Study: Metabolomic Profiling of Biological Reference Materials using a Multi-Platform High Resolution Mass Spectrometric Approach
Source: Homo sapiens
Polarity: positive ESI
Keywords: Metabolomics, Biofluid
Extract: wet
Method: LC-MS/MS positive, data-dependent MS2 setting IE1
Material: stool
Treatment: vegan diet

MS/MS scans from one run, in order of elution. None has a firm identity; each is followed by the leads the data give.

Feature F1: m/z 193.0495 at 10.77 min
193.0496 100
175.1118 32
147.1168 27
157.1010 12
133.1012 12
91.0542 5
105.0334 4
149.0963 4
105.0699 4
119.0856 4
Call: Ion formula probably C10H9O4+.

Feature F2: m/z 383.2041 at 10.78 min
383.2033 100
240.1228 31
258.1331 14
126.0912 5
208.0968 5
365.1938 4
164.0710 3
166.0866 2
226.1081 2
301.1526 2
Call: Precursor loses H2O to 365.1938. Low-mass fragments fit 166.0866 C9H12NO2+, 126.0912 C7H12NO+.

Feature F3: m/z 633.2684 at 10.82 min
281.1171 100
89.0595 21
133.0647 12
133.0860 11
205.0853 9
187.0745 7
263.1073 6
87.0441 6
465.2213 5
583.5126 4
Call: Ion formula probably C36H41O10+. This ion alone may not settle the call.

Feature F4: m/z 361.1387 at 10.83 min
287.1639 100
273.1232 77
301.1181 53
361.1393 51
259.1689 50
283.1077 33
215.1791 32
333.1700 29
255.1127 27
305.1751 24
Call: Precursor loses C2H4O2 to 301.1181. Ion formula C18H21N2O6+; adduct and structure open. This scan alone may not settle the call.

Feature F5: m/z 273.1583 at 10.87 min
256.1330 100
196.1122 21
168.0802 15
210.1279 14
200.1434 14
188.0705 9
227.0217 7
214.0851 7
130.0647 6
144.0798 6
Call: Precursor loses NH3 to 256.1330. Low-mass fragments fit 130.0647 C9H8N+. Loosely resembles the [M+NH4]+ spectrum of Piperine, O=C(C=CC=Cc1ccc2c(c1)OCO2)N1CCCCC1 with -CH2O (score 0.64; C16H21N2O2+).

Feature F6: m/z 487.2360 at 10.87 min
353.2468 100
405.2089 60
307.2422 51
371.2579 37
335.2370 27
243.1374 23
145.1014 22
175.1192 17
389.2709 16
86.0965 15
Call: Low-mass fragments fit 145.1014 C11H13+, 86.0965 C5H12N+. Tentative formulas, best first: C25H35N4O4S+ (93% of fragment height).

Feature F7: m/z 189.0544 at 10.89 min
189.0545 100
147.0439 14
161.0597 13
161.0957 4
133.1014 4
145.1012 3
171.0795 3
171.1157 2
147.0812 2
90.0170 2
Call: Precursor loses CO to 161.0597, C2H2O to 147.0439.

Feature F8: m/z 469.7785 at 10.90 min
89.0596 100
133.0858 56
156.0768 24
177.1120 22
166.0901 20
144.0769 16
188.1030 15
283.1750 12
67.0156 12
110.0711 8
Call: Low-mass fragments fit 156.0768 C6H10N3O2+, 133.0858 C6H13O3+, 89.0596 C4H9O2+.

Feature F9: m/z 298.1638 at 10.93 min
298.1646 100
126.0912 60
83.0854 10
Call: Tentative formulas, best first: C15H24NO5+ (72% of fragment height). If right, neutral C15H23NO5, [M+H]+. Assuming C15H24NO5+: assigned ions: 126.0912 C7H12NO+, 83.0854 C6H11+.

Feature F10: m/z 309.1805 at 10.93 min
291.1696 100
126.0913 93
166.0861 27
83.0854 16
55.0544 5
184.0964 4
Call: Precursor loses H2O to 291.1696. Ion formula probably C16H25N2O4+. The call may need more than this one scan.

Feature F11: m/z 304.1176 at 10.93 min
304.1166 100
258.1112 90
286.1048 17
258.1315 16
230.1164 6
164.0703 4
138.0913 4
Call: Precursor loses CH2O2 to 258.1112. Assigned ions: 164.0703 C9H10NO2+, 138.0913 C8H12NO+. Ion formula C16H18NO5+; adduct and structure open.

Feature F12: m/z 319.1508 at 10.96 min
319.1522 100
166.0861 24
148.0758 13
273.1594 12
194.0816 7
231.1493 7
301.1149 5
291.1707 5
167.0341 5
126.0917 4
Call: Ion formula probably C16H24NaO5+. This ion alone may not settle the call.

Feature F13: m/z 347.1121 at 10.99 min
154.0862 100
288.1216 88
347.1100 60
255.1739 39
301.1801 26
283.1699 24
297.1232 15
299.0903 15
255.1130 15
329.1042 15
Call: Low-mass fragments fit 154.0862 C8H12NO2+.

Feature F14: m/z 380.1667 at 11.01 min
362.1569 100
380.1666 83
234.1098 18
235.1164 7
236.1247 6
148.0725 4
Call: Precursor loses H2O to 362.1569, C6H10O4 to 234.1098. Tentative formulas, best first: C14H26N3O9+ (91% of fragment height).

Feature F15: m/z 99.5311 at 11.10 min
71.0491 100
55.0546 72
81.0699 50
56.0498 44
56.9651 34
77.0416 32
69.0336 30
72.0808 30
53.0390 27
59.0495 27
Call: Unknown.
